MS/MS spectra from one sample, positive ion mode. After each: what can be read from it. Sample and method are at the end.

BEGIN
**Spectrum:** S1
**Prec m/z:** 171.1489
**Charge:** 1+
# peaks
m=72.0445 i=48 C3H6NO+ (C6H13N lost)
m=83.0855 i=12 C6H11+ (C3H8N2O lost)
m=86.0968 i=3 C5H12N+ (C4H7NO lost)
m=89.0709 i=74 C3H9N2O+ (C6H10 lost)
m=90.0750 i=4
m=171.1490 i=100 C9H19N2O+ precursor
END
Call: Ion C9H19N2O+, likely [M+H]+ of C9H18N2O; structure open. Confidence 0.89. Observed at 6.2 min.
Ranked candidates for C9H18N2O [M+H]+: 28% 3-Cyclohexyl-1,1-dimethylurea, CN(C)C(=O)NC1CCCCC1 | 72% other

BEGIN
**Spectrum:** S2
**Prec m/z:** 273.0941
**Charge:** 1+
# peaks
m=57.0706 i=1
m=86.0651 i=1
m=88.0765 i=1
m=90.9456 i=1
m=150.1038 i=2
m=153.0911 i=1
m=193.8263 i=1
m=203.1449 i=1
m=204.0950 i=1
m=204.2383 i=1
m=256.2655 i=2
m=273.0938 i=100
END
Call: Tentative composition C10H18NaO7+. Another ion of the same compound would help confirm this. Observed at 6.3 min.

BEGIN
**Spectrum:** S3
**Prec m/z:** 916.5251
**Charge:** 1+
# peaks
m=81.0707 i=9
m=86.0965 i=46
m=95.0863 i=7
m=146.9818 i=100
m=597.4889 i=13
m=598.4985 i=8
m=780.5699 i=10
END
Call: Low-mass fragments fit 95.0863 C7H11+, 86.0965 C5H12N+, 81.0707 C6H9+. Commonly read as 86.0965 (leucine or isoleucine immonium), though other structures fit. Observed at 6.3 min.

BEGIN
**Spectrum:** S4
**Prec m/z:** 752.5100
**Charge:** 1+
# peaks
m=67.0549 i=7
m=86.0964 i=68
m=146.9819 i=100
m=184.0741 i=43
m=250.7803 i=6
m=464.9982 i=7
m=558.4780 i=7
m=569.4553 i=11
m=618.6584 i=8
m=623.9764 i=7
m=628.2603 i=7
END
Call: Low-mass fragments fit 86.0964 C5H12N+, 67.0549 C5H7+. Observed at 6.3 min.

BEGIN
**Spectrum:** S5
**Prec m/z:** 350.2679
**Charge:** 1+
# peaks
m=54.0584 i=7
m=71.0862 i=11 C5H11+
m=86.0970 i=13 C5H12N+
m=152.8061 i=9
m=158.9671 i=9
m=164.9135 i=10
m=304.2600 i=90 C18H35NNaO+ (CH2O2 lost)
m=305.2693 i=13
m=311.1264 i=12
m=311.1999 i=12
m=318.8361 i=10
m=342.7323 i=10
m=350.2676 i=100 C19H37NNaO3+ precursor
END
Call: Tentative composition C19H37NNaO3+. A better scan would help confirm this. Confidence 0.72. Observed at 6.3 min.

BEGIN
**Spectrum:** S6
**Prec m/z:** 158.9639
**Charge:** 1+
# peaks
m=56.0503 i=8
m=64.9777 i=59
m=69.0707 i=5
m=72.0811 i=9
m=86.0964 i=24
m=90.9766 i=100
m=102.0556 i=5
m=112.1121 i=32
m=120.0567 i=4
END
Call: No annotation. Observed at 6.3 min.

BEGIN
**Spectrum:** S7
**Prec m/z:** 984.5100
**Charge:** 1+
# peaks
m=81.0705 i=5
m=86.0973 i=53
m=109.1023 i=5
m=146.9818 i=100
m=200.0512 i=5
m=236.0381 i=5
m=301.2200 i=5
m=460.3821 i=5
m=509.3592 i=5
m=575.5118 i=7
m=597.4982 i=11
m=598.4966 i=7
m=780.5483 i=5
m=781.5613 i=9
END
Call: Low-mass fragments fit 86.0973 C5H12N+, 81.0705 C6H9+. Commonly read as 86.0973 (leucine or isoleucine immonium), though other structures fit. Observed at 6.3 min.

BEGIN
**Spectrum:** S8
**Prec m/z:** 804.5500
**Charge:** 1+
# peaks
m=57.0703 i=6 C4H9+
m=67.0545 i=6 C5H7+
m=71.0731 i=4
m=71.0858 i=5 C5H11+
m=81.0700 i=8 C6H9+
m=86.0964 i=63 C5H12N+
m=95.0855 i=8 C7H11+
m=146.9818 i=100 C2H5NaO4P+
m=184.0734 i=30
m=313.2726 i=5 C19H37O3+
m=621.4852 i=20
m=622.4875 i=10
m=623.4980 i=7
m=745.4770 i=5 C41H71NaO8P+ (C3H9N lost)
END
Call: Ion C44H80NNaO8P+, likely [M+Na]+ of C44H80NO8P; structure open. Confidence 0.75. Observed at 6.4 min.

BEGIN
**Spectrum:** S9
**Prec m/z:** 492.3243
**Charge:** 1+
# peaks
m=57.0704 i=10 C4H9+
m=187.0365 i=8
m=251.0463 i=40 C12H12O4P+
m=252.0508 i=6
m=307.1083 i=52 C16H20O4P+
m=308.1119 i=10
m=363.1281 i=4
m=363.1716 i=100 C20H28O4P+
m=364.1748 i=24
m=419.2344 i=49 C24H36O4P+ (C4H11N lost)
m=420.2376 i=14
m=475.2971 i=16 C28H44O4P+ (NH3 lost)
m=476.3025 i=6
END
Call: [M+NH4]+ of C28H43O4P; best candidate, uncertain: bis(2,4-ditert-butylphenyl) hydrogen phosphate, CC(C)(C)c1ccc(OP(=O)(O)Oc2ccc(C(C)(C)C)cc2C(C)(C)C)c(C(C)(C)C)c1. Confidence 0.64. Observed at 6.4 min.
Ranked candidates for C28H43O4P [M+NH4]+: 64% bis(2,4-ditert-butylphenyl) hydrogen phosphate, CC(C)(C)c1ccc(OP(=O)(O)Oc2ccc(C(C)(C)C)cc2C(C)(C)C)c(C(C)(C)C)c1 | 4% bis(2,6-ditert-butylphenyl) hydrogen phosphate, CC(C)(C)c1cccc(C(C)(C)C)c1OP(=O)(O)Oc1c(C(C)(C)C)cccc1C(C)(C)C | 3% bis(3,5-ditert-butylphenyl) hydrogen phosphate, CC(C)(C)c1cc(OP(=O)(O)Oc2cc(C(C)(C)C)cc(C(C)(C)C)c2)cc(C(C)(C)C)c1 | 29% other

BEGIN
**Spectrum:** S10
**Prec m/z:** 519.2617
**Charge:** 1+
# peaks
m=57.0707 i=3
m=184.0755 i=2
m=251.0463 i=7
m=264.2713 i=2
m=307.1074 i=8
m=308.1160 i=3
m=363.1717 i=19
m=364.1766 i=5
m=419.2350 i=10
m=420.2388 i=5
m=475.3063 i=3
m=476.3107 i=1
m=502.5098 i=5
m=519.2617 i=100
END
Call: Low-mass fragments fit 57.0707 C4H9+. Observed at 6.4 min.

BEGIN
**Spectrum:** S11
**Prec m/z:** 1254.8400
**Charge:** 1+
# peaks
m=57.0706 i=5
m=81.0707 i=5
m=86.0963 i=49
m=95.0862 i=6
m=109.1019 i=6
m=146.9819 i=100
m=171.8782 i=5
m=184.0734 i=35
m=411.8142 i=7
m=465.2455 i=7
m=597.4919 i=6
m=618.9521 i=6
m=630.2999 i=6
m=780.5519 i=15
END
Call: Low-mass fragments fit 109.1019 C8H13+, 95.0862 C7H11+, 86.0963 C5H12N+, 81.0707 C6H9+. Observed at 6.4 min.

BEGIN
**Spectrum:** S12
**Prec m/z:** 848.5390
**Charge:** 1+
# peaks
m=81.0701 i=8 C6H9+
m=86.0965 i=47 C5H12N+
m=91.0574 i=20
m=95.0856 i=8 C7H11+
m=109.1024 i=6
m=146.9818 i=100 C2H5NaO4P+
m=285.0100 i=10
m=299.0609 i=14
m=355.0691 i=13
m=359.0283 i=11
m=597.4874 i=12
m=598.5029 i=6
m=721.4929 i=6
m=780.5570 i=9
END
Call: Tentative composition C45H80NNaO10P+. Another ion of the same compound would help confirm this. Confidence 0.63. Observed at 6.4 min.

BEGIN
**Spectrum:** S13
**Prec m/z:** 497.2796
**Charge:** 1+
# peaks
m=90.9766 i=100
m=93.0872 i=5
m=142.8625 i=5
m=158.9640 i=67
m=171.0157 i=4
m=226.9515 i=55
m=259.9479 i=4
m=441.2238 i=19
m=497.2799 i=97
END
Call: The ion is C28H43NaO4P+. Another ion of the same compound would help confirm this. Much of the strong signal is not assigned to this ion. Observed at 6.4 min.

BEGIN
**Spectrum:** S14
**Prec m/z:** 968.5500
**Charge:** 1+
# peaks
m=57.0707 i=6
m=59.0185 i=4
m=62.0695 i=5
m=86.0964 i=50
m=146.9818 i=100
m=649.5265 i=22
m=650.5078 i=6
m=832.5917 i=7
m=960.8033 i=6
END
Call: Low-mass fragments fit 86.0964 C5H12N+, 57.0707 C4H9+. Commonly read as 86.0964 (leucine or isoleucine immonium), though other structures fit. Observed at 6.4 min.

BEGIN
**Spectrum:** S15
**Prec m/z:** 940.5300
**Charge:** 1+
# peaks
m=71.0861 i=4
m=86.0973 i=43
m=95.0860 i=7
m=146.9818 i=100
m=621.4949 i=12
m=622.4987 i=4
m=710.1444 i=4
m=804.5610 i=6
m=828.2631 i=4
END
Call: Low-mass fragments fit 95.0860 C7H11+, 86.0973 C5H12N+. Commonly read as 86.0973 (leucine or isoleucine immonium), though other structures fit. Observed at 6.5 min.

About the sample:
Organism: Homo sapiens
Acquired on: Q Exactive
Preparation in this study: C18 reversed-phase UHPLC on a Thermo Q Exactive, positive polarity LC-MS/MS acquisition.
Method: C18 RP-UHPLC, positive mode, Q Exactive
Material: blood plasma
Data set: ONR HumanStudy
MassIVE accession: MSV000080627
